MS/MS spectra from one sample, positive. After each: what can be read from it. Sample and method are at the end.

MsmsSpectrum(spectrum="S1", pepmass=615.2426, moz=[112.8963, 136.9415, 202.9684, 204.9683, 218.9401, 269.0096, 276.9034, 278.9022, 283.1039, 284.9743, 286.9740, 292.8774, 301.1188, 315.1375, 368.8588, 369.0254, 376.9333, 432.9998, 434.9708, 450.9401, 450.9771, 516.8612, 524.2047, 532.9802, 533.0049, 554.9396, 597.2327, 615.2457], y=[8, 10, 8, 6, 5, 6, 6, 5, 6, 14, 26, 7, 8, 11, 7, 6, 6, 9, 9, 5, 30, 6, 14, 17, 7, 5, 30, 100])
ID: C33H35N4O8+; most likely C33H34N4O8 as [M+H]+. No structure assigned. Retention time: 0.4 min.

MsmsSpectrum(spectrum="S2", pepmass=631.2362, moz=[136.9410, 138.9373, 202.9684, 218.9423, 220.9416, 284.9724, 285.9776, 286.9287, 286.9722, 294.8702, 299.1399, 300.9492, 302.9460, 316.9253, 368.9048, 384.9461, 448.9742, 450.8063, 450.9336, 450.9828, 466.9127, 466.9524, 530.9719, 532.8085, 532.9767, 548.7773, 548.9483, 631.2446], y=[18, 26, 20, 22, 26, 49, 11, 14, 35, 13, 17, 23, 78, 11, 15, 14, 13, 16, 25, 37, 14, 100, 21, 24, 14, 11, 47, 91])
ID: Tentative composition C33H35N4O9+. A better scan would help confirm this. Much of the strong signal is not assigned to this ion. Retention time: 0.4 min.

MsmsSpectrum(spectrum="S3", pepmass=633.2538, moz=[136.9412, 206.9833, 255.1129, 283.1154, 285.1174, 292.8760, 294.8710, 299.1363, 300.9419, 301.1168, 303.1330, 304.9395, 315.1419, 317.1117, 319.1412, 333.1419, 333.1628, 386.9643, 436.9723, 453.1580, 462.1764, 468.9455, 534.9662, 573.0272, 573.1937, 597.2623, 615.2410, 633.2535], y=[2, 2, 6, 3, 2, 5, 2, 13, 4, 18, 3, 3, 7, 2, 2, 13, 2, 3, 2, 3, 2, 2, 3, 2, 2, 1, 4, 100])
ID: Tentative composition C33H37N4O9+. Class: Tetrapyrroles and derivatives. Retention time: 0.4 min.
Peak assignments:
  633.2535 = precursor
  462.1764 = C23H28NO9+
  333.1419 = C12H21N4O7+
  319.1412 = C15H19N4O4+
  315.1419 = C10H23N2O9+
  303.1330 = C16H19N2O4+
  301.1168 = C13H19NO7+•
  299.1363 = C12H19N4O5+
  283.1154 = C9H19N2O8+
  255.1129 = C15H15N2O2+

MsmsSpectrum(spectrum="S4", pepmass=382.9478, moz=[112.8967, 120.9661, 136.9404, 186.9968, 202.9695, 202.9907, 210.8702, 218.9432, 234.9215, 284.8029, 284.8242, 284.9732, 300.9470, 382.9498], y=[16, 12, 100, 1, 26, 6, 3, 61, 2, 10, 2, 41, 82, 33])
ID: Likely inorganic or metal-containing ion. Retention time: 0.4 min.

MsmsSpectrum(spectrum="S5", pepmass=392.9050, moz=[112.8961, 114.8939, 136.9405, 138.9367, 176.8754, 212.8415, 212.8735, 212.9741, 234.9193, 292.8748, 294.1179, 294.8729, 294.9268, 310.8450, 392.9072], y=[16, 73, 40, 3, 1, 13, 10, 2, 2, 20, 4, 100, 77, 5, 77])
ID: Likely inorganic or metal-containing ion. Retention time: 0.4 min.

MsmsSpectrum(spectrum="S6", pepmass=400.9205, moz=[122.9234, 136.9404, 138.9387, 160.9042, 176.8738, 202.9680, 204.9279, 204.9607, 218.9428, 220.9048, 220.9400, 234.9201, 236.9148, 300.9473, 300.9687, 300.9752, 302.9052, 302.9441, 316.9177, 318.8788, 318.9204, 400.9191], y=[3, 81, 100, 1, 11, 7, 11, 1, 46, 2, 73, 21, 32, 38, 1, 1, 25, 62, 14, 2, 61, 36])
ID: Likely inorganic or metal-containing ion. Retention time: 0.4 min.

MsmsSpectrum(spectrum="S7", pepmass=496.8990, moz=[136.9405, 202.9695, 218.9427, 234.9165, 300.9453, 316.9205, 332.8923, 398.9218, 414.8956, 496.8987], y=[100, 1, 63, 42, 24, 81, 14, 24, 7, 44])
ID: Likely inorganic or metal-containing ion. Retention time: 0.4 min.

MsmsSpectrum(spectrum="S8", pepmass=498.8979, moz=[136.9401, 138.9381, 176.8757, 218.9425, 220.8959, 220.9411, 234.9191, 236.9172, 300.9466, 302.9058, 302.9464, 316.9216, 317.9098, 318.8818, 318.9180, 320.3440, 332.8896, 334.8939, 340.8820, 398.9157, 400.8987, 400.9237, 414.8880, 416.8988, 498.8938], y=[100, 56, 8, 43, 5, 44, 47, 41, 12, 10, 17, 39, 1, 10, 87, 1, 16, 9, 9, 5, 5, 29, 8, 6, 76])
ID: Likely inorganic or metal-containing ion. Retention time: 0.4 min.

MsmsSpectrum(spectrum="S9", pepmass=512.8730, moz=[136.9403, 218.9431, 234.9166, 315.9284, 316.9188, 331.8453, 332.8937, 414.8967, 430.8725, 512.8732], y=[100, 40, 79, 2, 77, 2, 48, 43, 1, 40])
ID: Likely inorganic or metal-containing ion. Retention time: 0.4 min.

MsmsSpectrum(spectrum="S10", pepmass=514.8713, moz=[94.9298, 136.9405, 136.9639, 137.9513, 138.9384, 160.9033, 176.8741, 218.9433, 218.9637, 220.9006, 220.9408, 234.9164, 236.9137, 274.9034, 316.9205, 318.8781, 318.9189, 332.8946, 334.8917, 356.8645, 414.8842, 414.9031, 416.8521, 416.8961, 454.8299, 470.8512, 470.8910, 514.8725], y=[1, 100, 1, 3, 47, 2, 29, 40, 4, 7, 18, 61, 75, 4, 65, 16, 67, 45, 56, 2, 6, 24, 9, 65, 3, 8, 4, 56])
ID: Likely inorganic or metal-containing ion. Retention time: 0.4 min.

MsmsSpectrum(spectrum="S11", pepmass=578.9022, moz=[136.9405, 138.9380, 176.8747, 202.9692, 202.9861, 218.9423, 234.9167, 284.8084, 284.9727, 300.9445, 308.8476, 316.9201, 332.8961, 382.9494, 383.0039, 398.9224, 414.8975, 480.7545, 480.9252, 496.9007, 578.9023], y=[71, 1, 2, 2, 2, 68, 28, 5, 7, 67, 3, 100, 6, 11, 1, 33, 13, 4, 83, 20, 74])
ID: Likely inorganic or metal-containing ion. Retention time: 0.4 min.

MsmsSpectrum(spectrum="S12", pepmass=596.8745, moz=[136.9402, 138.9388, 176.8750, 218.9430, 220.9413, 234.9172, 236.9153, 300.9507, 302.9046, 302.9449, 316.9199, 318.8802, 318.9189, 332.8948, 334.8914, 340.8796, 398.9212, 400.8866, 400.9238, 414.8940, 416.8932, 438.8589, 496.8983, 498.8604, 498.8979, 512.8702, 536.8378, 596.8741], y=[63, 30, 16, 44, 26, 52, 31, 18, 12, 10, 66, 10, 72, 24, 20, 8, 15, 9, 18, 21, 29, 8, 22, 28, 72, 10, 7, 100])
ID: Likely inorganic or metal-containing ion. Retention time: 0.4 min.

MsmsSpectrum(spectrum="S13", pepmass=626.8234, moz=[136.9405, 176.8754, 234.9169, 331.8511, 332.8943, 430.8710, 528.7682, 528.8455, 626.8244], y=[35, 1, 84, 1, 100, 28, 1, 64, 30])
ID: Likely inorganic or metal-containing ion. Retention time: 0.4 min.

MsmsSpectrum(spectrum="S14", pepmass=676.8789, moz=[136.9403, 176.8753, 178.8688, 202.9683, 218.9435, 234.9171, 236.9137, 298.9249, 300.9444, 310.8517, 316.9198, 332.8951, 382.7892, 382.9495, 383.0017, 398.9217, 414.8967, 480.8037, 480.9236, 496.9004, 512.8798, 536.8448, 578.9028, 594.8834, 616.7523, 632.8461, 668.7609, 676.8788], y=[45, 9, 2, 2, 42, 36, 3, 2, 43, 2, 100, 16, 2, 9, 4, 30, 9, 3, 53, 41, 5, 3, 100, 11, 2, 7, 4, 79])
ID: Likely inorganic or metal-containing ion. Retention time: 0.5 min.

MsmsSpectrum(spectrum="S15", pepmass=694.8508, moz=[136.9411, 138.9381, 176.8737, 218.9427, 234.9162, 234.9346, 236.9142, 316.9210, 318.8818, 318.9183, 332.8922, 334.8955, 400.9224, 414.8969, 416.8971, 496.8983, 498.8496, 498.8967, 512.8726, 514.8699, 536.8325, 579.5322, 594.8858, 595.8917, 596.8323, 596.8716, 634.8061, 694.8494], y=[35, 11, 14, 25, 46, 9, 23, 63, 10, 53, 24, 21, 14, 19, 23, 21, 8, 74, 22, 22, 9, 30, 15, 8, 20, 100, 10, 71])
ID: Likely inorganic or metal-containing ion. Retention time: 0.5 min.

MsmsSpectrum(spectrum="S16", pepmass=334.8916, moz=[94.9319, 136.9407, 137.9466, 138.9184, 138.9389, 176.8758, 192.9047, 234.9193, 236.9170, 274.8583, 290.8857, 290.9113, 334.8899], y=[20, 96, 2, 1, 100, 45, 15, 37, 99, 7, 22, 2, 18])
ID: Likely inorganic or metal-containing ion. Retention time: 0.5 min.

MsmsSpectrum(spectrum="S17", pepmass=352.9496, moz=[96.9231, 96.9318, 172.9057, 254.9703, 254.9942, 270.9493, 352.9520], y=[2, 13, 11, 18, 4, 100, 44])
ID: Likely inorganic or metal-containing ion. Retention time: 0.5 min.

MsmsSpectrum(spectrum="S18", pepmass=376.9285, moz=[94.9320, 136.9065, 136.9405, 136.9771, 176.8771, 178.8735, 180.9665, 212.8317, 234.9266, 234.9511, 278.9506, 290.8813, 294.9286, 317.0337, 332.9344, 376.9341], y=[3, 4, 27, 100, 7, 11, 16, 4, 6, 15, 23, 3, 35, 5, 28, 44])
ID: Likely inorganic or metal-containing ion. Retention time: 0.5 min.

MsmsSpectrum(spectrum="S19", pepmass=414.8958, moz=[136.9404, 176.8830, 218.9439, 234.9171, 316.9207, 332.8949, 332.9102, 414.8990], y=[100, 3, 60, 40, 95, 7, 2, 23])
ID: Likely inorganic or metal-containing ion. Retention time: 0.5 min.

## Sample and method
Study organism: Homo sapiens/Rattus norvegicus
Method: QTOF positive mode
Study: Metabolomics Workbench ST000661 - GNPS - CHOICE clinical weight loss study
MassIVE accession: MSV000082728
